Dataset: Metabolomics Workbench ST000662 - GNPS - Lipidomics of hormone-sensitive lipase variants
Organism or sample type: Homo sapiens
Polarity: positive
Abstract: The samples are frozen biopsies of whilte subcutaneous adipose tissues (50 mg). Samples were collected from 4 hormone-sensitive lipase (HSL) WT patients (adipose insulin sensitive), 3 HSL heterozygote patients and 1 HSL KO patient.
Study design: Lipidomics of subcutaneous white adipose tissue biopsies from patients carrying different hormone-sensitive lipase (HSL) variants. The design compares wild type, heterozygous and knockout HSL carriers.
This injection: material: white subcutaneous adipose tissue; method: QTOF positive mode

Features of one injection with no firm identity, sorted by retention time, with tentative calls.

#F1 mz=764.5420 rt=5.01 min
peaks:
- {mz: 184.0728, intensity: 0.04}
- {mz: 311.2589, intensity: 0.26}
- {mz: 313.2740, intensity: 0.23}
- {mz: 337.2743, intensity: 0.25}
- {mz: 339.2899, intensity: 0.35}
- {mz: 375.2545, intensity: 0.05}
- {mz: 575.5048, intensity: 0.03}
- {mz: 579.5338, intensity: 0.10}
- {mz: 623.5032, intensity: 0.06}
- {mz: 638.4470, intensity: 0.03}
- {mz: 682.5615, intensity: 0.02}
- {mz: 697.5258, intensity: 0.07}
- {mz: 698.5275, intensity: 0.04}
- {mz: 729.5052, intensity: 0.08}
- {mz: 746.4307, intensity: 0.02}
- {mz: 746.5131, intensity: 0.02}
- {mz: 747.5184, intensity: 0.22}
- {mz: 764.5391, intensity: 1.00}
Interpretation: Likely formula C40H75O10P ([M+NH4]+, ion C40H79NO10P+). (p = 0.72).
Annotated peaks: m/z 184.0728 C5H15NO4P+ | m/z 311.2589 C19H35O3+ | m/z 313.2740 C19H37O3+ | m/z 337.2743 C21H37O3+ | m/z 339.2899 C21H39O3+ | m/z 375.2545 C23H35O4+ | m/z 575.5048 C37H67O4+ | m/z 579.5338 C37H71O4+ | m/z 623.5032 C34H72O7P+ | m/z 682.5615 C40H76NO7+ (H3O3P lost) | m/z 729.5052 C40H74O9P+ (H2O + NH3 lost) | m/z 747.5184 C40H76O10P+ (NH3 lost) | m/z 764.5391 C40H79NO10P+ precursor

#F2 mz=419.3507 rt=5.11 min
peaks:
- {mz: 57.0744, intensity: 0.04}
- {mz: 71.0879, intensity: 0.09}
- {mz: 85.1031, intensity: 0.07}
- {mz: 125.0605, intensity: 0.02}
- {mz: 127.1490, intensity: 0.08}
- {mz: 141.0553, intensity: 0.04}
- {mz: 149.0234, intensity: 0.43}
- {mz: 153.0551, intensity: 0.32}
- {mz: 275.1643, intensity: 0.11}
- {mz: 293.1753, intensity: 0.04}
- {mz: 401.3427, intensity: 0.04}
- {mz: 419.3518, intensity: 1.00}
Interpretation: Ion formula probably C27H47O3+. May be an in-source fragment.

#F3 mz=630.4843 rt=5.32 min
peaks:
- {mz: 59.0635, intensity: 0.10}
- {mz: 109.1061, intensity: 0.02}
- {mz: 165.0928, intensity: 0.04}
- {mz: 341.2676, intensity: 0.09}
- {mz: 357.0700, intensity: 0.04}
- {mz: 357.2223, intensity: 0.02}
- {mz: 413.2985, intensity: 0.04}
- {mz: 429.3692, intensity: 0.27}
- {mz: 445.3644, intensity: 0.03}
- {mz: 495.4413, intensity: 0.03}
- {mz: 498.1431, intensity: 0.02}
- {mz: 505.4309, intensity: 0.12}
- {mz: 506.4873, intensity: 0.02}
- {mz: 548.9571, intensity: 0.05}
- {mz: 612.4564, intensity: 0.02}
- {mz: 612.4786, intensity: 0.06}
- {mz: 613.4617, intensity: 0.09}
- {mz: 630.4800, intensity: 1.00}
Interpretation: Precursor loses NH3 to 613.4617, H2O to 612.4786. No confident formula. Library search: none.

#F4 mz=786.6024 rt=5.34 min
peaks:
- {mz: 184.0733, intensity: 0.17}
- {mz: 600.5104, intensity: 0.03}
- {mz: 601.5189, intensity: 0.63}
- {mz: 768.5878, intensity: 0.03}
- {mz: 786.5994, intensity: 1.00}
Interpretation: Ion formula probably C44H85NO8P+. (p = 0.65).
Annotated peaks: m/z 184.0733 C5H15NO4P+ | m/z 600.5104 C35H71NO4P+ | m/z 601.5189 C39H69O4+ | m/z 768.5878 C44H83NO7P+ (H2O lost) | m/z 786.5994 C44H85NO8P+ precursor

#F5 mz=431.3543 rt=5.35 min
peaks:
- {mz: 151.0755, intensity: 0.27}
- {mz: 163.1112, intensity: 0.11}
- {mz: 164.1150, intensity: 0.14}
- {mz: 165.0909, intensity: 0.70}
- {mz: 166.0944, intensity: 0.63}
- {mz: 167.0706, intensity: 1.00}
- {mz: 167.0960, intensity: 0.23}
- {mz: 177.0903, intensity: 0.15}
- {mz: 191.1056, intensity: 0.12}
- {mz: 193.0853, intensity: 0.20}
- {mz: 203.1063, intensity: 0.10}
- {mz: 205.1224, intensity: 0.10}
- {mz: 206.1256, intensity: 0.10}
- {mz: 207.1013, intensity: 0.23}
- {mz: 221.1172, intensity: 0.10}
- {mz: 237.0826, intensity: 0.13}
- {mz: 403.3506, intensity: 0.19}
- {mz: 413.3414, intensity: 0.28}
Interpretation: Ion formula probably C28H47O3+. This scan alone may not settle the call. (p = 0.79).
Chance of each structure for C28H46O3 [M+H]+: CC(=CCC1=C(O)C(C)=C(C)C(=O)C1=O)CCCC(C)CCCC(C)CCCC(C)C (0.18) | CC1=C(C)C2=C(CCC(C)(CCCC(C)CCCC(C)CCCC(C)C)O2)C(=O)C1=O (0.14) | none of these (0.68)
Annotated peaks: m/z 151.0755 C9H11O2+ | m/z 163.1112 C11H15O+ | m/z 165.0909 C10H13O2+ | m/z 167.0706 C9H11O3+ | m/z 177.0903 C11H13O2+ | m/z 193.0853 C11H13O3+ | m/z 203.1063 C13H15O2+ | m/z 205.1224 C13H17O2+ | m/z 207.1013 C12H15O3+ | m/z 221.1172 C13H17O3+ | m/z 413.3414 C28H45O2+ (H2O lost)

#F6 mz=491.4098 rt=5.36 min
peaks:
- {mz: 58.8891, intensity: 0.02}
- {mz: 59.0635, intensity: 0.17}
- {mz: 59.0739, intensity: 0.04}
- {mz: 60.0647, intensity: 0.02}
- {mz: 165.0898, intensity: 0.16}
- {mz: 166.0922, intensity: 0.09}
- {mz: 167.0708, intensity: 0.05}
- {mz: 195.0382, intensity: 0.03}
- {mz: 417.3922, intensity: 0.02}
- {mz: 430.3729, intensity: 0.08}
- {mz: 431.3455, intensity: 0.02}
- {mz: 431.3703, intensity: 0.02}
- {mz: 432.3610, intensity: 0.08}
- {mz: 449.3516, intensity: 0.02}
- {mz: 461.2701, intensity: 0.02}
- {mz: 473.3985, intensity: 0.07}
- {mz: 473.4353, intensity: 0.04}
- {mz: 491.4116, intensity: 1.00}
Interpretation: Ion formula probably C31H55O4+.

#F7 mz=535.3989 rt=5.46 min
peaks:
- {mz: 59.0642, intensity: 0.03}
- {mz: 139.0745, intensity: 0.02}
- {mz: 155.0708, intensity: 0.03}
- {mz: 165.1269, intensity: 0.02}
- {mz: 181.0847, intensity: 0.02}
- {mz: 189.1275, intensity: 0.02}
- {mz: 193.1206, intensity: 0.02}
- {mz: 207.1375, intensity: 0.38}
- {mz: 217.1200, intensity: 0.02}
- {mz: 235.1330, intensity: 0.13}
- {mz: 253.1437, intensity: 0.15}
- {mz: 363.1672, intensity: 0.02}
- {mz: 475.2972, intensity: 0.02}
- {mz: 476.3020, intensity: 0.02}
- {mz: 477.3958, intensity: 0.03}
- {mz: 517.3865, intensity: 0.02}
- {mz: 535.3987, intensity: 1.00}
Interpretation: Ion formula probably C32H55O6+. This scan alone may not settle the call. (p = 0.84).
Annotated peaks: m/z 139.0745 C8H11O2+ | m/z 155.0708 C8H11O3+ | m/z 165.1269 C11H17O+ | m/z 189.1275 C13H17O+ | m/z 207.1375 C13H19O2+ | m/z 235.1330 C14H19O3+ | m/z 253.1437 C14H21O4+ | m/z 477.3958 C30H53O4+ (C2H2O2 lost) | m/z 517.3865 C32H53O5+ (H2O lost) | m/z 535.3987 C32H55O6+ precursor

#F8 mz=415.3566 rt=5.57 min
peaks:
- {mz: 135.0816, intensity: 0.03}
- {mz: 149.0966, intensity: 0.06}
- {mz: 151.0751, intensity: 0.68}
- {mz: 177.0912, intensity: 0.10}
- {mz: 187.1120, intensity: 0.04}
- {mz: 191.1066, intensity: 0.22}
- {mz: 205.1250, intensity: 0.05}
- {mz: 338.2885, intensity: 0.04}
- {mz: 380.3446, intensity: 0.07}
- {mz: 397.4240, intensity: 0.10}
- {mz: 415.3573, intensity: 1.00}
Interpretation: The ion is C28H47O2+. This scan alone may not settle the call. (p = 0.93).
Chance of each structure for C28H46O2 [M+H]+: CC(C)=CCCC(C)CCCC(C)CCCC1(C)CCc2cc(O)c(C)c(C)c2O1 (0.12) | CC(C)=CCCC(C)CCCC(C)CCCC1(C)CCc2c(C)c(O)cc(C)c2O1 (0.06) | none of these (0.82)
Annotated peaks: m/z 135.0816 C9H11O+ | m/z 149.0966 C10H13O+ | m/z 151.0751 C9H11O2+ | m/z 177.0912 C11H13O2+ | m/z 187.1120 C13H15O+ | m/z 191.1066 C12H15O2+ | m/z 415.3573 C28H47O2+ precursor

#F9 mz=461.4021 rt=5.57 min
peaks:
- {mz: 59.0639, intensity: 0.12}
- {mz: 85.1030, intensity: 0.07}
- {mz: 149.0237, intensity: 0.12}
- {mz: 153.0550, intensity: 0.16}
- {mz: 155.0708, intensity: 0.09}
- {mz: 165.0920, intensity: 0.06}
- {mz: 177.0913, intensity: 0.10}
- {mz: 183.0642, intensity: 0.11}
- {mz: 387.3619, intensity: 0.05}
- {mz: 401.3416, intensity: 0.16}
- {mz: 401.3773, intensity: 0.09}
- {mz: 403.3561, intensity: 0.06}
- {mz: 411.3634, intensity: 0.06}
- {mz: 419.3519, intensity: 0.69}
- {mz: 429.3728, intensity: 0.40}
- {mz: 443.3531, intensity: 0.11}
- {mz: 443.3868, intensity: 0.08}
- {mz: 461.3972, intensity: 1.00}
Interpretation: Low-mass fragments fit 155.0708 C8H11O3+. No confident formula. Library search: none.

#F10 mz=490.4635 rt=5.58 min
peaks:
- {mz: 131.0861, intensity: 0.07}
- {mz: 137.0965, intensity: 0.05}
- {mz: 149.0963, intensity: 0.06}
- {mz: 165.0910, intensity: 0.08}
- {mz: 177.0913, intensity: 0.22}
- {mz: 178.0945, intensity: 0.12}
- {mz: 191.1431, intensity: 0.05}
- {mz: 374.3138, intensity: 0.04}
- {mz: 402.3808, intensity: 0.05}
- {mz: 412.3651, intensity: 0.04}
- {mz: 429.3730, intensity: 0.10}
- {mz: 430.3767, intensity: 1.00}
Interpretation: Ion formula probably C32H60NO2+. Another ion of the same compound would help confirm this.

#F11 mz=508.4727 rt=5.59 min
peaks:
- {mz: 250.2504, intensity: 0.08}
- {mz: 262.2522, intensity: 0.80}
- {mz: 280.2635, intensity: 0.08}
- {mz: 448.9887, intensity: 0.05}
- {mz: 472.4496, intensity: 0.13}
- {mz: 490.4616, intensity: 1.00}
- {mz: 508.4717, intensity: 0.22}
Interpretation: Tentatively the lipid Cer 32:2;O2 (C32H61NO3, [M+H]+). (p = 0.67).
Annotated peaks: m/z 262.2522 C18H32N+ | m/z 280.2635 C18H34NO+ | m/z 472.4496 C32H58NO+ (2 H2O lost) | m/z 490.4616 C32H60NO2+ (H2O lost) | m/z 508.4717 C32H62NO3+ precursor

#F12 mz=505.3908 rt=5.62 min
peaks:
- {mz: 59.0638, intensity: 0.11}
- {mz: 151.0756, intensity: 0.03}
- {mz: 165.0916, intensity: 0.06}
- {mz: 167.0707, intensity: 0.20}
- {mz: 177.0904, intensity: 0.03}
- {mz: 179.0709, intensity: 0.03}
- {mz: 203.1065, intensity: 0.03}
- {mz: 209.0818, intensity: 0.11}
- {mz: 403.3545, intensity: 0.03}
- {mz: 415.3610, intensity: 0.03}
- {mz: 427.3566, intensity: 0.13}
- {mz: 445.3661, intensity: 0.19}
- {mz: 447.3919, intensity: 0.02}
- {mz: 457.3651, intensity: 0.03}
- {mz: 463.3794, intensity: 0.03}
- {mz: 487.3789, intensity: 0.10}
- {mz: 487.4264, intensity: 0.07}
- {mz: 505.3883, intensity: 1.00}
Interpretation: Candidate ion formulas, none certain: C31H53O5+ (score 0.64, explains 67%). If C31H53O5+: fragment formulas: 487.3789 C31H51O4+, 463.3794 C29H51O4+, 445.3661 C29H49O3+, 427.3566 C29H47O2+, 209.0818 C11H13O4+, 203.1065 C13H15O2+, 179.0709 C10H11O3+, 177.0904 C11H13O2+, 167.0707 C9H11O3+, 165.0916 C10H13O2+, 151.0756 C9H11O2+. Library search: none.

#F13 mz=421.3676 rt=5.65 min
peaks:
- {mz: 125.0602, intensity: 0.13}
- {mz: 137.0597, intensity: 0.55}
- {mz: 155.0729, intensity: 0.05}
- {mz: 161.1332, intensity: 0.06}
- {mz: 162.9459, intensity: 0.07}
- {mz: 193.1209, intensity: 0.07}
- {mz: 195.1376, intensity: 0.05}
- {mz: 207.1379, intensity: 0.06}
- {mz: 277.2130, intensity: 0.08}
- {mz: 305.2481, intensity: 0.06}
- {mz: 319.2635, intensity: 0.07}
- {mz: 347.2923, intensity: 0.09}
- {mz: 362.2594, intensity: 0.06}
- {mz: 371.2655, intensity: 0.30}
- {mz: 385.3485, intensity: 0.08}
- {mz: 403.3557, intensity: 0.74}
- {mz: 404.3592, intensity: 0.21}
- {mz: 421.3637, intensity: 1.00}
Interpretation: Precursor loses 2 H2O to 385.3485. Low-mass fragments fit 161.1332 C12H17+. No confident formula. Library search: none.

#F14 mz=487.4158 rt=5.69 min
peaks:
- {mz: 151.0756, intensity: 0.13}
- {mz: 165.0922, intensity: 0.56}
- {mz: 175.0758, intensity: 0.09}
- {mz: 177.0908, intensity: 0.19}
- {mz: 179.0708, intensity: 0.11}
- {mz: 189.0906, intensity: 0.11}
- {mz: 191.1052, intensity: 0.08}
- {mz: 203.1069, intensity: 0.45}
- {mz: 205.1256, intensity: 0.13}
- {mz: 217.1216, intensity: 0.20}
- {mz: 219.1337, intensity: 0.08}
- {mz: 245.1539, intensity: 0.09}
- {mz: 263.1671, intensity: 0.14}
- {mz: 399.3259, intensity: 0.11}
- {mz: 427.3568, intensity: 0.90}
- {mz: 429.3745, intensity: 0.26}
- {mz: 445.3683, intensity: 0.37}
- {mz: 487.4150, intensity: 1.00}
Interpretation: Ion formula probably C32H55O3+. (p = 0.80).
Chance of each structure for C32H54O3 [M+H]+: C=CCOCc1c(O)c(C)c(C)c2c1CCC(C)(CCCC(C)CCCC(C)CCCC(C)C)O2 (0.21) | Cc1c(C)c2c(c(C)c1OCC1CO1)CCC(C)(CCCC(C)CCCC(C)CCCC(C)C)O2 (0.19) | Cc1c(C)c2c(c(C)c1O)CC(CC1CO1)C(C)(CCCC(C)CCCC(C)CCCC(C)C)O2 (0.08) | Cc1c(C)c2c(c(C)c1O)CC(OC1CC1)C(C)(CCCC(C)CCCC(C)CCCC(C)C)O2 (0.06) | none of these (0.46)
Annotated peaks: m/z 151.0756 C9H11O2+ | m/z 165.0922 C10H13O2+ | m/z 175.0758 C11H11O2+ | m/z 177.0908 C11H13O2+ | m/z 179.0708 C10H11O3+ | m/z 189.0906 C12H13O2+ | m/z 203.1069 C13H15O2+ | m/z 217.1216 C14H17O2+ | m/z 245.1539 C16H21O2+ | m/z 399.3259 C27H43O2+ (C5H12O lost) | m/z 427.3568 C29H47O2+ (C3H8O lost) | m/z 429.3745 C29H49O2+ (C3H6O lost) | m/z 445.3683 C29H49O3+ (C3H6 lost) | m/z 487.4150 C32H55O3+ precursor

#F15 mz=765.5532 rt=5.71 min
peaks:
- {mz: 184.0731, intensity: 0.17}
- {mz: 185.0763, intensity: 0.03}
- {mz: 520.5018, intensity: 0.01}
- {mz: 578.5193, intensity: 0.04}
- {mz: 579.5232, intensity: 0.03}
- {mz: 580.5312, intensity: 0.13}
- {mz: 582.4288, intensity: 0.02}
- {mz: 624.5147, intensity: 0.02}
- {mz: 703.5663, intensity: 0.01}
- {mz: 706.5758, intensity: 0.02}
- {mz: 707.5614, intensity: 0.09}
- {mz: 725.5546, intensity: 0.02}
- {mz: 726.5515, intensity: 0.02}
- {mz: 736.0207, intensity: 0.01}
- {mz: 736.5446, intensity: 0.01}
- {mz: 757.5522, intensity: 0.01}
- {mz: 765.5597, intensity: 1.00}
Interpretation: Tentatively the lipid SM 38:6;O3 (C43H77N2O7P, [M+H]+). (p = 0.52).
Annotated peaks: m/z 184.0731 C5H15NO4P+ | m/z 580.5312 C36H70NO4+ | m/z 582.4288 C33H61NO5P+ | m/z 624.5147 C37H71NO4P+ | m/z 765.5597 C43H78N2O7P+ precursor

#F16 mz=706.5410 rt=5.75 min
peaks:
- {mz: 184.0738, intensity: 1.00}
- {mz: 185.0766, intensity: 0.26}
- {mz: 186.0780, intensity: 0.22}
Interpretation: No confident formula. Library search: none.

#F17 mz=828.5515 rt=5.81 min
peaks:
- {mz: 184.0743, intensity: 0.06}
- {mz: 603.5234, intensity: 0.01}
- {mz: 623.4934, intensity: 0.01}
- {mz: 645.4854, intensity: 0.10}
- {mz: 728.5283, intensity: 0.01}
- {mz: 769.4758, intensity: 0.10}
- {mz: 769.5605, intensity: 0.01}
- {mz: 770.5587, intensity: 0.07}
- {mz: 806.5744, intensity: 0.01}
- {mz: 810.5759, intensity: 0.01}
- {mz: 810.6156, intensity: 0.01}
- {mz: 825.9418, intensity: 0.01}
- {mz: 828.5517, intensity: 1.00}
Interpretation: Likely formula C46H80NO8P ([M+Na]+, ion C46H80NNaO8P+). (p = 0.90).
Annotated peaks: m/z 769.4758 C43H71NaO8P+ (C3H9N lost) | m/z 828.5517 C46H80NNaO8P+ precursor

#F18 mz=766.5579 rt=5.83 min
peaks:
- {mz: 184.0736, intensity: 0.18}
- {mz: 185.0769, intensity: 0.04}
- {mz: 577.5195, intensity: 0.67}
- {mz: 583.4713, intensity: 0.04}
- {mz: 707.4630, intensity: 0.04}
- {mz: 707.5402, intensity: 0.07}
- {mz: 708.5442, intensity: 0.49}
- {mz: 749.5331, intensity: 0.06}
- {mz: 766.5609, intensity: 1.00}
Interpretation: Ion formula probably C40H81NO10P+. (p = 0.81).
Annotated peaks: m/z 184.0736 C5H15NO4P+ | m/z 577.5195 C37H69O4+ | m/z 749.5331 C40H78O10P+ (NH3 lost) | m/z 766.5609 C40H81NO10P+ precursor

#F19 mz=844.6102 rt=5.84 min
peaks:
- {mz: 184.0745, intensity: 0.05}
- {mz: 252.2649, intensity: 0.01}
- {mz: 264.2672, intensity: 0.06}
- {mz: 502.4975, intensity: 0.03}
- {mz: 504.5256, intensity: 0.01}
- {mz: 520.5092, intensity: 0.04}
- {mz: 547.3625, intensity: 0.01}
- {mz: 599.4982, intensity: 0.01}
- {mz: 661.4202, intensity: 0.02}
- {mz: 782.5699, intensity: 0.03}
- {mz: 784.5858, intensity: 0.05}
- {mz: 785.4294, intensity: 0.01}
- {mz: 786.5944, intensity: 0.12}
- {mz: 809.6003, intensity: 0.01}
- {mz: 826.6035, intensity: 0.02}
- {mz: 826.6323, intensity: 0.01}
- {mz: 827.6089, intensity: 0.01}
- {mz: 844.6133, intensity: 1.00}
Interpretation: Precursor loses H2O to 826.6035, C12H20O10 to 520.5092. No confident formula. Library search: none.

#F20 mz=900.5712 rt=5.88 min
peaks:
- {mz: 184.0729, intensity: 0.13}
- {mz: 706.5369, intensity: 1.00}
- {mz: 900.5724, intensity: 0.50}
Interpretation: Ion formula probably C49H84NNaO10P+. Another ion of the same compound would help confirm this.

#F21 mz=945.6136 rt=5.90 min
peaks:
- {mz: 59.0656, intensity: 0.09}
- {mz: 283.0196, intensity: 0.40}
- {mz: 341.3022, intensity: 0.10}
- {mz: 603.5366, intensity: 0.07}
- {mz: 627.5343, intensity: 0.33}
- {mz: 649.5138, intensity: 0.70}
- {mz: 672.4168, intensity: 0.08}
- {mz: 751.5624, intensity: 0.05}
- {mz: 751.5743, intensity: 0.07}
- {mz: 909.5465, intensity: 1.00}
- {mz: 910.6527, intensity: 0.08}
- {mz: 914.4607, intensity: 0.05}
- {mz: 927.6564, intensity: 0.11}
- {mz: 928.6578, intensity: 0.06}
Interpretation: The ion is C49H90N2O13P+. Another ion of the same compound would help confirm this. (p = 0.96)

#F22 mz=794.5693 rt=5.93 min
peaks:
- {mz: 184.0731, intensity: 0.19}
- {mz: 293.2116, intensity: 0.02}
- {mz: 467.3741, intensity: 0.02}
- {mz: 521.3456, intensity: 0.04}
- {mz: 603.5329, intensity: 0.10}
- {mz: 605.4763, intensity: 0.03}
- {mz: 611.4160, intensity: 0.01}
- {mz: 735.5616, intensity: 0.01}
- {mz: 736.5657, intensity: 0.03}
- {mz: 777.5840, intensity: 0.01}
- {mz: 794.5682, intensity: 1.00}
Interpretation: Ion formula probably C45H81NO8P+. (p = 0.73).
Annotated peaks: m/z 184.0731 C5H15NO4P+ | m/z 293.2116 C18H29O3+ | m/z 467.3741 C28H51O5+ | m/z 603.5329 C39H71O4+ | m/z 736.5657 C43H79NO6P+ (C2H2O2 lost) | m/z 794.5682 C45H81NO8P+ precursor

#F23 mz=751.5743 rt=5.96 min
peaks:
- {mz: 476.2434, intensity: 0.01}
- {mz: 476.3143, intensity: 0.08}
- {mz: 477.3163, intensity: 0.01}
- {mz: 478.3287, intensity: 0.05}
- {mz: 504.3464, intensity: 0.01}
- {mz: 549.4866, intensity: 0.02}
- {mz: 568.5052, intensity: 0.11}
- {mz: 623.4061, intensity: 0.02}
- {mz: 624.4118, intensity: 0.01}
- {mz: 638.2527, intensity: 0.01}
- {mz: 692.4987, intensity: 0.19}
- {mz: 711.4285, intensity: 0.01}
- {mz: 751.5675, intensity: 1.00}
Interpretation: Candidate ion formulas, none certain: C43H80N2O6P+ (score 0.18, explains 70%). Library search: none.

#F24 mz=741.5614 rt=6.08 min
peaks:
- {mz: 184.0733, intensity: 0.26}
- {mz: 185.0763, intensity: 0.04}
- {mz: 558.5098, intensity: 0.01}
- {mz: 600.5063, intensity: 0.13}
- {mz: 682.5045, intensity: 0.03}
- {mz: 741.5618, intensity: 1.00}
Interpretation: Ion formula probably C42H79NO7P+. The selected precursor is its M+1 isotope peak. (p = 0.67)

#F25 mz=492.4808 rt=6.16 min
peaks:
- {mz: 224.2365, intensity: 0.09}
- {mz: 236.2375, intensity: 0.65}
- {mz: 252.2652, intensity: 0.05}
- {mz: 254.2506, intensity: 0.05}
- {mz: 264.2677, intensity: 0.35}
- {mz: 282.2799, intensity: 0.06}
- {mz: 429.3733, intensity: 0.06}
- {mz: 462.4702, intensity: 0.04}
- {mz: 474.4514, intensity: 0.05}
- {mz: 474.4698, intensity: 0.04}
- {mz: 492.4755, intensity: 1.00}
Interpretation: Tentatively the lipid Cer 32:1;O2 (C32H63NO3, [M+H-H2O]+). (p = 0.60).
Annotated peaks: m/z 224.2365 C15H30N+ | m/z 236.2375 C16H30N+ | m/z 264.2677 C18H34N+ | m/z 282.2799 C18H36NO+ | m/z 462.4702 C31H60NO+ (CH2O lost) | m/z 474.4698 C32H60NO+ (H2O lost) | m/z 492.4755 C32H62NO2+ precursor
